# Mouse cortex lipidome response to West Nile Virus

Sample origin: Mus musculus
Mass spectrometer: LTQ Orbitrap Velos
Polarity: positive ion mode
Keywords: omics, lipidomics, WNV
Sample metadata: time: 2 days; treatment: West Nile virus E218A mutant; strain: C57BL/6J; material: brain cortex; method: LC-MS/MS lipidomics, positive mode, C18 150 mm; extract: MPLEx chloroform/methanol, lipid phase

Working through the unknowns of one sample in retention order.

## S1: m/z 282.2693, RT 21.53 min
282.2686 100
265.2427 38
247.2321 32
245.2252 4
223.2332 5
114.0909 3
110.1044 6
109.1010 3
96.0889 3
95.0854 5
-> Ion formula C18H34NO+; adduct and structure open. The selected precursor is its M+2 isotope peak.

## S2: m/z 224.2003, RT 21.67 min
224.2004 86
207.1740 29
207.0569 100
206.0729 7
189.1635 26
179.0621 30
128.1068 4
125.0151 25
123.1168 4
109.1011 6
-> Best ion formula, uncertain: C14H26NO+.

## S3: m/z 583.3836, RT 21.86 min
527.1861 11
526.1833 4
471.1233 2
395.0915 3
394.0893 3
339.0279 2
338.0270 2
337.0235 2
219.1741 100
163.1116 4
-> Formula candidates: C32H55O9+, score 0.11.

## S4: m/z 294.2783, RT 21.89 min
294.2789 100 precursor
277.2157 10
263.2366 7 C18H31O+ (loss of CH5N)
245.2263 9 C18H29+ (loss of CH7NO)
156.1380 6 C9H18NO+
142.1225 8 C8H16NO+
128.1068 9 C7H14NO+
114.0912 5 C6H12NO+
109.1010 5 C8H13+
95.0855 5 C7H11+
-> Ion formula C19H36NO+; adduct and structure open.

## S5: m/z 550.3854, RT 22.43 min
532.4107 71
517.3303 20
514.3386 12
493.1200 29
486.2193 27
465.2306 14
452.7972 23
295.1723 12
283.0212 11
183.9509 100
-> Best ion formula, uncertain: C28H57NO7P+. Some main peaks are unassigned, so the spectrum may be mixed.

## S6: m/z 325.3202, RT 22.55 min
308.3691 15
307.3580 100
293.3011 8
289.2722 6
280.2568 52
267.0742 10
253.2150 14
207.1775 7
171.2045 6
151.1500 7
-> Best ion formula, uncertain: C20H41N2O+. This scan alone may not settle the call. Some main peaks are unassigned, so the spectrum may be mixed.

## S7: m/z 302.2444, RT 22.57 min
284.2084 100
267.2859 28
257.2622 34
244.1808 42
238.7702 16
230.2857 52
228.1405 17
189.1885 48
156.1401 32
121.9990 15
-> Ion formula C18H33NNaO+; adduct and structure open. Another ion of the same compound would help confirm this.

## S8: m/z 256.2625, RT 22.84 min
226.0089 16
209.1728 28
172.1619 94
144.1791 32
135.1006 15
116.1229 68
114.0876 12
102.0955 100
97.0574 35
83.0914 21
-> Best ion formula, uncertain: C16H34NO+. Some main peaks are unassigned, so the spectrum may be mixed.

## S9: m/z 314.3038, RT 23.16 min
314.3052 100 precursor
283.2631 69 C18H35O2+ (loss of CH5N)
-> Ion formula C19H40NO2+; adduct and structure open. This scan alone may not settle the call.

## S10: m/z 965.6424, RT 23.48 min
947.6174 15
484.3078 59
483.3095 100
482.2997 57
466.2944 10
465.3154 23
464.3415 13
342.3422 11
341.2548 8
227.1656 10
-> Best ion formula, uncertain: C46H97N2O14P2+. The selected precursor is its M+2 isotope peak.

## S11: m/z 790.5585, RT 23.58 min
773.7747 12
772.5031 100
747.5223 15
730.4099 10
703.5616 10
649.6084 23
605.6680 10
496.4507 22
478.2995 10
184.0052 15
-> Best ion formula, uncertain: C42H81NO10P+. This scan alone may not settle the call. Some main peaks are unassigned, so the spectrum may be mixed.

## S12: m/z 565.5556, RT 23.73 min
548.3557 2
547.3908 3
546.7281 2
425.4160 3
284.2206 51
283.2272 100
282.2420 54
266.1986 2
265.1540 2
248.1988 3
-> Ion formula C36H71N2O2+; adduct and structure open. The selected precursor is its M+2 isotope peak.

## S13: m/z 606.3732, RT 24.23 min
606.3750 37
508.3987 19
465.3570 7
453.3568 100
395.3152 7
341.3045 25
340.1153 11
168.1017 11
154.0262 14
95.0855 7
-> Formula candidates: C30H57NO9P+, score 0.63; C32H52N3O8+, score 0.22. If right, neutral C30H56NO9P, [M+H]+. Assuming C30H57NO9P+: main product ions: 508.3987 C30H54NO5+, 465.3570 C28H49O5+, 453.3568 C27H49O5+, 395.3152 C24H43O4+, 341.3045 C21H41O3+, 340.1153 C12H23NO8P+, 168.1017 C9H14NO2+, 154.0262 C3H9NO4P+, 95.0855 C7H11+. Losses from the precursor: H3PO4 to 508.3987.

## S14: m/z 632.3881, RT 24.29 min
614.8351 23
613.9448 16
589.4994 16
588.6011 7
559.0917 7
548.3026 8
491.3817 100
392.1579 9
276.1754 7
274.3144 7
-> Best ion formula, uncertain: C32H59NO9P+. This scan alone may not settle the call.

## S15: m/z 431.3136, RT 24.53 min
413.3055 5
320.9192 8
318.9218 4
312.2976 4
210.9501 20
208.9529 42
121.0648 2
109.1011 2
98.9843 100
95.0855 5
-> Best ion formula, uncertain: C27H43O4+. This spectrum alone may not be enough to confirm it. Some main peaks are unassigned, so the spectrum may be mixed.

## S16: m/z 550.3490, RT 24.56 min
532.3552 10
531.3057 3
490.2995 2
476.4683 4
463.2440 3
392.3534 100 C25H46NO2+
391.7292 4
264.1551 2
184.1250 2
159.1002 3
-> Best ion formula, uncertain: C27H53NO8P+.

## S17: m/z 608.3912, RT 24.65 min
467.3750 14 C28H51O5+
449.3623 15 C28H49O4+
341.3046 60 C21H41O3+
309.2786 6 C20H37O2+
217.1077 4
217.0702 4 C9H13O6+
184.0732 100 C5H15NO4P+
183.1014 5 C10H15O3+
109.0647 4
95.0857 3
-> Best ion formula, uncertain: C30H59NO9P+.

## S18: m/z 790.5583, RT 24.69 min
773.4722 12
772.5447 100 C42H79NO9P+ (loss of H2O)
754.5481 8
747.4127 28
730.8942 8
729.8668 9
692.5226 11 C37H75NO8P+ (loss of C5H6O2)
683.3042 10
649.5990 30
184.0418 19
-> Best ion formula, uncertain: C42H81NO10P+. This scan alone may not settle the call.

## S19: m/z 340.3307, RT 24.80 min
322.3054 53
219.1732 43
185.2326 35
130.9016 32
111.1171 53 C8H15+
109.1013 100 C8H13+
106.8526 35
97.1012 45 C7H13+
95.0854 83 C7H11+
-> Best ion formula, uncertain: C20H42N3O+. This scan alone may not settle the call.

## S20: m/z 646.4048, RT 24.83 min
505.3888 100 C31H53O5+
395.3154 10 C24H43O4+
341.3047 14 C21H41O3+
294.3152 4 C20H40N+
255.1226 5 C13H19O5+
239.1275 9 C13H19O4+
183.1015 10 C10H15O3+
165.0910 31 C10H13O2+
123.0804 8 C8H11O+
121.0649 4
-> Best ion formula, uncertain: C33H61NO9P+.

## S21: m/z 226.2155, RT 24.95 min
226.2162 100 precursor
209.1897 27 C14H25O+ (loss of NH3)
209.0536 14
191.1792 36 C14H23+ (loss of H2O + NH3)
135.1167 10
128.1069 7 C7H14NO+ (loss of C7H14)
114.0912 8 C6H12NO+
111.1168 6 C8H15+
109.1011 6 C8H13+
97.1011 7 C7H13+
-> Tentatively the lipid FA 14:1 amide (C14H27NO, [M+H]+).

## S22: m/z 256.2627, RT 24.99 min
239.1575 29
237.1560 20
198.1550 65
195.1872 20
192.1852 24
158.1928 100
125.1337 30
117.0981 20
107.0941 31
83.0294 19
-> Best ion formula, uncertain: C16H34NO+. Some main peaks are unassigned, so the spectrum may be mixed.

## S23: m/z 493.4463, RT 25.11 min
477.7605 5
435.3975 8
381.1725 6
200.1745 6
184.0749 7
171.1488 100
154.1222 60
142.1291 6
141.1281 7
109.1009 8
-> Formula candidates: C29H57N4O2+, score 0.13. Small ions: 141.1281 C9H17O+, 109.1009 C8H13+.

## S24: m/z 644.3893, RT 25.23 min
503.3722 100 C31H51O5+
395.3150 13 C24H43O4+
369.2995 10 C22H41O4+
341.3044 22 C21H41O3+
237.1120 13 C13H17O4+
163.0752 17 C10H11O2+
145.0648 9 C10H9O+
135.0803 28 C9H11O+
121.0648 8 C8H9O+
117.0698 12 C9H9+
-> Best ion formula, uncertain: C33H59NO9P+. Class: Glycerophospholipids.

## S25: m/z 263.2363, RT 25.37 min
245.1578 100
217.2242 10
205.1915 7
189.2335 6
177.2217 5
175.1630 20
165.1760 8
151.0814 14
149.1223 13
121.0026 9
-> Ion formula C18H31O+; adduct and structure open. This scan alone may not settle the call. Some main peaks are unassigned, so the spectrum may be mixed.

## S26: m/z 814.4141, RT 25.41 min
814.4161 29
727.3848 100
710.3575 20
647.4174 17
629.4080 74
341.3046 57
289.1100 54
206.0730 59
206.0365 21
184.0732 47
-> No annotation.

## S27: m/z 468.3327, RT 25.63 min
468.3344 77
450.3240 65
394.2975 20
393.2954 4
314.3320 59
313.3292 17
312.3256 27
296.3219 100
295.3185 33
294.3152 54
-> Best ion formula, uncertain: C23H49NO6P+. The selected precursor is its M+2 isotope peak.

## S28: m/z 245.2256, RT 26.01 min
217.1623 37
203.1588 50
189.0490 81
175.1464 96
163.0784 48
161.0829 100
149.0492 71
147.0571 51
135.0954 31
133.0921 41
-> Best ion formula, uncertain: C18H29+. Another ion of the same compound would help confirm this. Some main peaks are unassigned, so the spectrum may be mixed.

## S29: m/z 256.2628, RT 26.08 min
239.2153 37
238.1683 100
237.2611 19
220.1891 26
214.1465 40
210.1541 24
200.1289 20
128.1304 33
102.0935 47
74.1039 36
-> Best ion formula, uncertain: C16H34NO+. Some main peaks are unassigned, so the spectrum may be mixed.

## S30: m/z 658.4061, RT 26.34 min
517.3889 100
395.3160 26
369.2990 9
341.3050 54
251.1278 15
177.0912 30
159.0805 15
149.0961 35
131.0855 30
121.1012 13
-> Formula candidates: C34H61NO9P+, score 0.36. Losses from the precursor: C2H8NO4P to 517.3889. Small ions: 149.0961 C10H13O+, 131.0855 C10H11+, 121.1012 C9H13+.

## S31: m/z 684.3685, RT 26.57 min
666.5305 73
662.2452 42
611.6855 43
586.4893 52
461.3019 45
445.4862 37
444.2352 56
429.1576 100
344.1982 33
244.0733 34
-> Likely siloxane background ion. This scan alone may not settle the call.

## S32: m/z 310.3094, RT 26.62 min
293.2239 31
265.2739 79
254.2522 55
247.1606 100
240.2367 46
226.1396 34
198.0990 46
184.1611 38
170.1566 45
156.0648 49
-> Best ion formula, uncertain: C20H40NO+. Some main peaks are unassigned, so the spectrum may be mixed.

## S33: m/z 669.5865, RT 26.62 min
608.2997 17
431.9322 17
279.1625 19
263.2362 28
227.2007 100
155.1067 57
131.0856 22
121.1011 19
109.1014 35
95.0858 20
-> Small ions: 155.1067 C9H15O2+, 131.0856 C10H11+, 121.1011 C9H13+, 109.1014 C8H13+, 95.0858 C7H11+.

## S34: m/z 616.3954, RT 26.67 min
392.2921 51 C20H43NO4P+
312.3260 2
294.3152 23 C20H40N+
225.1117 100 C12H17O4+
169.0857 9 C9H13O3+
151.0752 41 C9H11O2+
133.0646 14 C9H9O+
123.0803 11 C8H11O+
109.0647 58 C7H9O+
105.0699 4 C8H9+
-> Best ion formula, uncertain: C32H59NO8P+.
